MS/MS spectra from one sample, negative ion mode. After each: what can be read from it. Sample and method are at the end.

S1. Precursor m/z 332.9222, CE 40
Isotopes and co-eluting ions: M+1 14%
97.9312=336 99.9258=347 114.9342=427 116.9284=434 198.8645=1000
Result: Likely inorganic or metal-containing ion. (p = 0.80). Eluted at 276 s.

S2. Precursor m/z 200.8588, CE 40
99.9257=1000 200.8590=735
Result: Likely inorganic or metal-containing ion. (p = 0.65). Eluted at 276 s.

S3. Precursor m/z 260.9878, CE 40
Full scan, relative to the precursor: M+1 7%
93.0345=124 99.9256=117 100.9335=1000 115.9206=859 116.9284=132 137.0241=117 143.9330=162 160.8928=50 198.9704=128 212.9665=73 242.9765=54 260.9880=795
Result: Likely inorganic or metal-containing ion. (p = 0.80). Eluted at 276 s.

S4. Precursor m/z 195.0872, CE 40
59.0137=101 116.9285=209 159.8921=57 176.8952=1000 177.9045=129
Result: Best ion formula, uncertain: C7H15O6-. This ion alone may not settle the call. The spectrum may be mixed. Eluted at 276 s.

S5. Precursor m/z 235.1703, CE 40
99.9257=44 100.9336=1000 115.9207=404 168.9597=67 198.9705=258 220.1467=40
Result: C15H23O2-; most likely C15H24O2 as [M-H]-. No structure assigned. Much of the strong signal is not assigned to this ion. The spectrum may be mixed. Eluted at 276 s.

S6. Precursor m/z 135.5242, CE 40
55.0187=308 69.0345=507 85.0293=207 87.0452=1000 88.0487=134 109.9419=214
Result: No formula scored well. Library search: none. The spectrum may be mixed. Eluted at 277 s.

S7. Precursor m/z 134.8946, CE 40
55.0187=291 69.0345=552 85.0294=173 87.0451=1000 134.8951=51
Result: No formula scored well. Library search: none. The spectrum may be mixed. Eluted at 277 s.

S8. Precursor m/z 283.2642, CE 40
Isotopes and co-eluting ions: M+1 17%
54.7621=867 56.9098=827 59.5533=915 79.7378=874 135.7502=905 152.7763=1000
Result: Ion formula C18H35O2-; adduct and structure open. This scan alone may not settle the call. Much of the strong signal is not assigned to this ion. Eluted at 278 s.

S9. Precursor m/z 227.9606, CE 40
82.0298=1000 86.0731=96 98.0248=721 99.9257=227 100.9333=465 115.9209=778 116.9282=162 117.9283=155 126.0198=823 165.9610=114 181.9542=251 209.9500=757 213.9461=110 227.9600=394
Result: Likely inorganic or metal-containing ion. (p = 0.80). Eluted at 278 s.

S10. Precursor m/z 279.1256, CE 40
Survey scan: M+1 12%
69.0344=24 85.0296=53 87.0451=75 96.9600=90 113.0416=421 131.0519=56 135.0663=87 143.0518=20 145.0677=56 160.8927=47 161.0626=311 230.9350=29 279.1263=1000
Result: No formula scored well. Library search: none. Eluted at 278 s.

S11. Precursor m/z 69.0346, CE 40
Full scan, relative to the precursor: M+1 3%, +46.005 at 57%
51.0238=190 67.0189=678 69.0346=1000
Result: C4H5O-; most likely C4H6O as [M-H]-. No structure assigned. Eluted at 278 s.

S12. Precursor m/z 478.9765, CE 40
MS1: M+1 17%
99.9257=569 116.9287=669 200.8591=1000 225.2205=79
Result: Likely inorganic or metal-containing ion. (p = 0.65). Eluted at 279 s.

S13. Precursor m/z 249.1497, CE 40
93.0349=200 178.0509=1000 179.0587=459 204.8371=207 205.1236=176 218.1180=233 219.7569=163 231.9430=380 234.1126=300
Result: Best ion formula, uncertain: C15H21O3-. Much of the strong signal is not assigned to this ion. The spectrum may be mixed. Eluted at 280 s.

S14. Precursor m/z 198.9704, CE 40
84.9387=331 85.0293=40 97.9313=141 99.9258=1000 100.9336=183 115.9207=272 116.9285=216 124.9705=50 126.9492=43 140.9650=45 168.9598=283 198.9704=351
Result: Likely inorganic or metal-containing ion. (p = 0.80) The spectrum may be mixed. Eluted at 280 s.

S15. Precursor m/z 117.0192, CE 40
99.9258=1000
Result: Ion formula C4H5O4-; adduct and structure open. The spectrum may be mixed. Eluted at 280 s.

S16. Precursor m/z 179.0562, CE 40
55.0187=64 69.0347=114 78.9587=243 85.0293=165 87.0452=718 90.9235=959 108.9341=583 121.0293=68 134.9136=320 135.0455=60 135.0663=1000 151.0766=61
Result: C6H11O6-; most likely C6H12O6 as [M-H]-. No structure assigned. Eluted at 281 s.

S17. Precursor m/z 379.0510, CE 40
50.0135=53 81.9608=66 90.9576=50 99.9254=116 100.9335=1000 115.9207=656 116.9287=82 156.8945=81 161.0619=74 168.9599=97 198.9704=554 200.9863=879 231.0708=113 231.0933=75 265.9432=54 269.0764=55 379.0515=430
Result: Likely inorganic or metal-containing ion. (p = 0.80). Eluted at 281 s.

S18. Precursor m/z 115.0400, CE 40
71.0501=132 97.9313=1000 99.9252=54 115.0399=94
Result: Ion formula C5H7O3-; adduct and structure open. The spectrum may be mixed. Eluted at 282 s.

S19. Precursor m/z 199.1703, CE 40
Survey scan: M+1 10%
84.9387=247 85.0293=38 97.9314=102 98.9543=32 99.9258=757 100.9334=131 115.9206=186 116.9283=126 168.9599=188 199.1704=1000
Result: Ion formula C12H23O2-; adduct and structure open. Much of the strong signal is not assigned to this ion. Eluted at 282 s.

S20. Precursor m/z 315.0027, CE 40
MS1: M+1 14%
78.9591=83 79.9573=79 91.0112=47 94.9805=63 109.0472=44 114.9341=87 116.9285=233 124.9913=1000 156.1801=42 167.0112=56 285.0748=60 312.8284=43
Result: Formula candidates: C8H11O11S- (36% of fragment height). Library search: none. Eluted at 282 s.

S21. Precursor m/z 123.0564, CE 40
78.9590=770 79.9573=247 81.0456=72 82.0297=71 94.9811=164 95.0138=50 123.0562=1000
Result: C6H7N2O-; most likely C6H8N2O as [M-H]-. No structure assigned. The spectrum may be mixed. Eluted at 282 s.

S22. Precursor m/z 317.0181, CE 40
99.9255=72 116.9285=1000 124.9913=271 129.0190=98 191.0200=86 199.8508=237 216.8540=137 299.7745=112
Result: Likely inorganic or metal-containing ion. (p = 0.80) The spectrum may be mixed. Eluted at 283 s.

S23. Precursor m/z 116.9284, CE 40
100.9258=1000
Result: Likely inorganic or metal-containing ion. (p = 0.80). Eluted at 283 s.

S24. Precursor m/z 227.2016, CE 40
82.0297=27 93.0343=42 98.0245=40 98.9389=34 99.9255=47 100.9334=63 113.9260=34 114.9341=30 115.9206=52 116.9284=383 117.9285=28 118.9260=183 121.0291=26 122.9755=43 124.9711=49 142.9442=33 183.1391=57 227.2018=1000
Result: C14H27O2-; most likely C14H28O2 as [M-H]-. No structure assigned. The spectrum may be mixed. Eluted at 284 s.

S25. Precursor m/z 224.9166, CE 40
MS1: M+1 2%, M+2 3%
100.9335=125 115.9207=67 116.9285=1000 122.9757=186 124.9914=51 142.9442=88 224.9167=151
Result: Likely inorganic or metal-containing ion. (p = 0.80). Eluted at 284 s.

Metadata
MS platform: Thermo Q Exactive HF-X Orbitrap
Method: data-dependent MS/MS, negative mode
Run type: pooled QC
Run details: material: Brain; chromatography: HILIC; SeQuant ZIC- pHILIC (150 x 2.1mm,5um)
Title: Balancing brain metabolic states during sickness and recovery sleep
